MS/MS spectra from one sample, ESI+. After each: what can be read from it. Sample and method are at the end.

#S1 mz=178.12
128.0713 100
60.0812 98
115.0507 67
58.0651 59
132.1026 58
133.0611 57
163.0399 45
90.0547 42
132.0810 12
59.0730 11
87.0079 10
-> Small ions: 132.0810 C9H10N+, 90.0547 C3H8NO2+, 60.0812 C3H10N+, 58.0651 C3H8N+. Eluted at 10.7 min.

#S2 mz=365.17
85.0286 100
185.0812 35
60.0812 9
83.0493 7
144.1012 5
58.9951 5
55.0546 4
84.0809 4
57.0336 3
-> Small ions: 85.0286 C4H5O2+, 83.0493 C5H7O+, 60.0812 C3H10N+. Commonly read as 85.0286 (the acylcarnitine marker), though other structures fit. Eluted at 10.7 min.

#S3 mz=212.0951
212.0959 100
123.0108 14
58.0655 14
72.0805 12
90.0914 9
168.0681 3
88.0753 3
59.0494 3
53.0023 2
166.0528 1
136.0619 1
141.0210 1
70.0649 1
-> Small ions: 90.0914 C4H12NO+, 88.0753 C4H10NO+, 72.0805 C4H10N+, 59.0494 C3H7O+, 58.0655 C3H8N+. Eluted at 10.7 min.

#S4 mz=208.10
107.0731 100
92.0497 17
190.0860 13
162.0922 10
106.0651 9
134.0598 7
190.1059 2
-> No annotation. Eluted at 10.7 min.

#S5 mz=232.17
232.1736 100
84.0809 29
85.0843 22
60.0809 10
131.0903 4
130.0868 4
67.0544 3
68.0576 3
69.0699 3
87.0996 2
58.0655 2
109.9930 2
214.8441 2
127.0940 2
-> Small ions: 84.0809 C5H10N+, 69.0699 C5H9+, 67.0544 C5H7+, 60.0809 C3H10N+, 58.0655 C3H8N+. Commonly read as 84.0809 (lysine or pipecolate immonium), though other structures fit. Eluted at 10.8 min.

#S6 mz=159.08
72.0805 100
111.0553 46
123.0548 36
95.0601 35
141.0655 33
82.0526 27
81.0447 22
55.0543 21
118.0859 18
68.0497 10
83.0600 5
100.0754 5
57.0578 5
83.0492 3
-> Small ions: 55.0543 C4H7+. Eluted at 10.8 min.

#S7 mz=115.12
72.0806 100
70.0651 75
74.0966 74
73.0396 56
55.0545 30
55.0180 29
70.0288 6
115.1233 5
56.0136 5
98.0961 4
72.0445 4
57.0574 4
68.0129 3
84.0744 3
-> No annotation. Eluted at 10.8 min.

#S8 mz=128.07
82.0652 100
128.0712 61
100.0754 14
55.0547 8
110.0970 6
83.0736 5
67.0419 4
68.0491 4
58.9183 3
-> Small ions: 100.0754 C5H10NO+, 82.0652 C5H8N+, 55.0547 C4H7+. Eluted at 10.8 min.

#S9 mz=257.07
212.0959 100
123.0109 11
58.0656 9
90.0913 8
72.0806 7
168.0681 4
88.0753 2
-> Small ions: 72.0806 C4H10N+, 58.0656 C3H8N+. Eluted at 10.8 min.

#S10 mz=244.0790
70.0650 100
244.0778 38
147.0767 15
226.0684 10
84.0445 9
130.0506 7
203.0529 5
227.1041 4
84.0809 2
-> Small ions: 84.0445 C4H6NO+, 70.0650 C4H8N+. Commonly read as 70.0650 (proline immonium), though other structures fit. Eluted at 10.8 min.

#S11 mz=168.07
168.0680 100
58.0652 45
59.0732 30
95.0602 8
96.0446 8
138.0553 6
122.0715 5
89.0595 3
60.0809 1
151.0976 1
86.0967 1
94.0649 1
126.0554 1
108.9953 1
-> Small ions: 95.0602 C5H7N2+, 89.0595 C4H9O2+, 58.0652 C3H8N+. Eluted at 10.8 min.

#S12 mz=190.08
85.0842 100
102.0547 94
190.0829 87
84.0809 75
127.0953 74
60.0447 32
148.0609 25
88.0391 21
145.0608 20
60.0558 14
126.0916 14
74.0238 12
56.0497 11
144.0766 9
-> Small ions: 102.0547 C4H8NO2+, 88.0391 C3H6NO2+, 60.0447 C2H6NO+. Eluted at 10.8 min.

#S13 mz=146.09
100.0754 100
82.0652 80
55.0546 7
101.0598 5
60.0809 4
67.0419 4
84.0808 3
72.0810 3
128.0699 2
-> Not annotated. Eluted at 10.8 min.

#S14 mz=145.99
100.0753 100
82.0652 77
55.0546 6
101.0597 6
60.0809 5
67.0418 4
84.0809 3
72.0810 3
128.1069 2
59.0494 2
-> Likely inorganic or metal-containing ion. This scan alone may not settle the call. Estimated probability 0.66. Eluted at 10.8 min.

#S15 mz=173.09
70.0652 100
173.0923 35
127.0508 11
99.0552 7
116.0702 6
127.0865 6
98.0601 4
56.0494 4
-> Small ions: 127.0865 C6H11N2O+, 116.0702 C5H10NO2+, 99.0552 C4H7N2O+. Eluted at 10.8 min.

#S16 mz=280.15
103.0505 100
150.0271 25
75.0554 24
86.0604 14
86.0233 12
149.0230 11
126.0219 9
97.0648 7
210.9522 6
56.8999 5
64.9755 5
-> Small ions: 103.0505 C3H7N2O2+, 97.0648 C6H9O+, 86.0604 C4H8NO+, 86.0233 C3H4NO2+, 75.0554 C2H7N2O+. Eluted at 10.8 min.

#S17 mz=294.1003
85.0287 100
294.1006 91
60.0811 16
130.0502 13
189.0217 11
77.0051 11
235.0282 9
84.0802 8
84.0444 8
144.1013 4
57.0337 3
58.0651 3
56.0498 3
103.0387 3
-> Small ions: 130.0502 C5H8NO3+, 85.0287 C4H5O2+, 84.0802 C5H10N+, 84.0444 C4H6NO+, 60.0811 C3H10N+. Commonly read as 85.0287 (the acylcarnitine marker), though other structures fit. Eluted at 10.8 min.

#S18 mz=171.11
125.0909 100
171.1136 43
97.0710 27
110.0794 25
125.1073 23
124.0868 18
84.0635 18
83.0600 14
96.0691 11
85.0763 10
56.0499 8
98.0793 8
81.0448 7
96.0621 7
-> Small ions: 124.0868 C6H10N3+. Eluted at 10.8 min.

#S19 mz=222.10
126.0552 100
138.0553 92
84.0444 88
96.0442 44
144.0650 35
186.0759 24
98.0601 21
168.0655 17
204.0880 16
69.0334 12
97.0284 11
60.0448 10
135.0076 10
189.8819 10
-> Small ions: 168.0655 C8H10NO3+, 98.0601 C5H8NO+, 84.0444 C4H6NO+, 69.0334 C4H5O+, 60.0448 C2H6NO+. Commonly read as 84.0444 (glutamate or glutamine fragment), though other structures fit. Eluted at 10.8 min.

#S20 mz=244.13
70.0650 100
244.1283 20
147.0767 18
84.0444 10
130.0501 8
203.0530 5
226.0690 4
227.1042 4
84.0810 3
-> Small ions: 147.0767 C5H11N2O3+, 130.0501 C5H8NO3+, 84.0444 C4H6NO+, 70.0650 C4H8N+. Commonly read as 70.0650 (proline immonium), though other structures fit. Eluted at 10.8 min.

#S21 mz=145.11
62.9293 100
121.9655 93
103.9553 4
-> Likely inorganic or metal-containing ion. Estimated probability 0.80. Eluted at 10.8 min.

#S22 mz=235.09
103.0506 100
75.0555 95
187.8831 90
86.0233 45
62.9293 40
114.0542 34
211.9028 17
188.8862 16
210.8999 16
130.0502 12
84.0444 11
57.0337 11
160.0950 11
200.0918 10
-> Small ions: 84.0444 C4H6NO+, 75.0555 C2H7N2O+, 57.0337 C3H5O+. Eluted at 10.8 min.

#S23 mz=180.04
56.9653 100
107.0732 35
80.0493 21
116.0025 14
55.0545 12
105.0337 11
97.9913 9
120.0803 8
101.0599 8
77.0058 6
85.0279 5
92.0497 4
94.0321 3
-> Small ions: 101.0599 C5H9O2+, 80.0493 C5H6N+. Eluted at 10.8 min.

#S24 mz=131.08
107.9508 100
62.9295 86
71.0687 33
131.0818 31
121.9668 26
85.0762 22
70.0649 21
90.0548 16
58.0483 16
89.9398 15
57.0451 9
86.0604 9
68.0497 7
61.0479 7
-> Small ions: 90.0548 C3H8NO2+, 86.0604 C4H8NO+, 85.0762 C4H9N2+, 70.0649 C4H8N+, 68.0497 C4H6N+, 57.0451 C2H5N2+. Commonly read as 70.0649 (proline immonium), though other structures fit. Eluted at 10.8 min.

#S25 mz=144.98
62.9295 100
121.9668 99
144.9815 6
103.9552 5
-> Likely inorganic or metal-containing ion. Estimated probability 0.80. Eluted at 10.8 min.

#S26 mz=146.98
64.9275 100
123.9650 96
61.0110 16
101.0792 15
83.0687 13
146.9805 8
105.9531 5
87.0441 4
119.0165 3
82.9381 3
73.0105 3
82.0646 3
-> Likely inorganic or metal-containing ion. Estimated probability 0.80. Eluted at 10.8 min.

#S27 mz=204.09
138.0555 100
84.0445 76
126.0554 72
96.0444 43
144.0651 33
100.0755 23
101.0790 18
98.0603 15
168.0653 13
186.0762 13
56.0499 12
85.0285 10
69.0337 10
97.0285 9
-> Small ions: 138.0555 C7H8NO2+, 100.0755 C5H10NO+, 98.0603 C5H8NO+, 96.0444 C5H6NO+, 84.0445 C4H6NO+, 69.0337 C4H5O+, 56.0499 C3H6N+. Commonly read as 84.0445 (glutamate or glutamine fragment), though other structures fit. Eluted at 10.8 min.

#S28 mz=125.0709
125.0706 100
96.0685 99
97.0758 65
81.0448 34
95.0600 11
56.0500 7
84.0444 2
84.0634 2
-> Small ions: 97.0758 C5H9N2+, 95.0600 C5H7N2+, 81.0448 C4H5N2+, 56.0500 C3H6N+. Eluted at 10.8 min.

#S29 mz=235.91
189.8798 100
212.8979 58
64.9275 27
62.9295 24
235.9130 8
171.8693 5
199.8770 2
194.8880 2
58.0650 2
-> Likely inorganic or metal-containing ion. Estimated probability 0.80. Eluted at 10.9 min.

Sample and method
Sample origin: Homo sapiens
Acquired on: Q Exactive
Study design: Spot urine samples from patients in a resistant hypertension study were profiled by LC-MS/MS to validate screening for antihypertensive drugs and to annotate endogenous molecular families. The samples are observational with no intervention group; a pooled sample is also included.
Smoking: NonSmoker
Extract: chloroform/methanol/water (1:3:1)
Material: urine
Clinical group: resistant hypertension patients
Method: pHILIC, Q Exactive, positive mode MS/MS
Dataset: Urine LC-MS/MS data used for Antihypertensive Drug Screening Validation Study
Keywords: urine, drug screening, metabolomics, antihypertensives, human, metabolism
